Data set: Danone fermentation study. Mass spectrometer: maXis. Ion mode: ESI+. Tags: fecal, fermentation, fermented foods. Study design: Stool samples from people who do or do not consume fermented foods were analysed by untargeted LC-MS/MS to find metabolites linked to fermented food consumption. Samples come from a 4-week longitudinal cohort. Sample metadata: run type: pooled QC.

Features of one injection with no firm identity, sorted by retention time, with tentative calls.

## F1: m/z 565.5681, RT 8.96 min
- 81.0293(19)
- 281.2938(121) [C18H37N2+]
- 282.2783(628) [C18H36NO+]
- 283.2797(117)
- 299.3060(155) [C18H39N2O+]
- 300.3108(28)
- 309.3241(107)
- 310.3107(545) [C20H40NO+]
- 311.3116(119)
- 312.3188(21)
- 327.3381(125) [C20H43N2O+]
- 328.3387(26)
- 565.5670(999) [C36H73N2O2+ (precursor)]
Annotation?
[M+H]+ of C36H72N2O2; probably N-[2-(hexadecanoylamino)ethyl]octadecanamide, CCCCCCCCCCCCCCCCCC(=O)NCCNC(=O)CCCCCCCCCCCCCCC or a near isomer. Likely class: Fatty Acyls. Estimated probability 0.73.
Candidates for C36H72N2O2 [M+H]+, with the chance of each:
N-[2-(hexadecanoylamino)ethyl]octadecanamide, CCCCCCCCCCCCCCCCCC(=O)NCCNC(=O)CCCCCCCCCCCCCCC: 0.73
none of these: 0.27

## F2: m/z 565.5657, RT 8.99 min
- 281.2955(98) [C18H37N2+]
- 282.2797(564) [C18H36NO+]
- 283.2825(105)
- 299.3039(101) [C18H39N2O+]
- 300.3083(22)
- 309.3247(94) [C20H41N2+]
- 310.3096(645) [C20H40NO+]
- 311.3128(128)
- 327.3358(130) [C20H43N2O+]
- 328.3387(29)
- 565.5662(999) [C36H73N2O2+ (precursor)]
Which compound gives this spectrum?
[M+H]+ of C36H72N2O2; probably N-[2-(hexadecanoylamino)ethyl]octadecanamide, CCCCCCCCCCCCCCCCCC(=O)NCCNC(=O)CCCCCCCCCCCCCCC or a near isomer. Likely class: Fatty Acyls. Estimated probability 0.73.
Candidates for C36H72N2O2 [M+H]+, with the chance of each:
N-[2-(hexadecanoylamino)ethyl]octadecanamide, CCCCCCCCCCCCCCCCCC(=O)NCCNC(=O)CCCCCCCCCCCCCCC: 0.73
none of these: 0.27

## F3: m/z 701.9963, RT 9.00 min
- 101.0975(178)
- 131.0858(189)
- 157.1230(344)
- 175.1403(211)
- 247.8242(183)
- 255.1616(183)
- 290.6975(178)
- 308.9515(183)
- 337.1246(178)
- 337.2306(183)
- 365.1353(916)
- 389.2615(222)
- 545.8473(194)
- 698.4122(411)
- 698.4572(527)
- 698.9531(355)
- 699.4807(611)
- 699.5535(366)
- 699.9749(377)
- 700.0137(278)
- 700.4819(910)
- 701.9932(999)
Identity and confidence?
Low-mass fragments fit 157.1230 C9H17O2+, 131.0858 C10H11+.
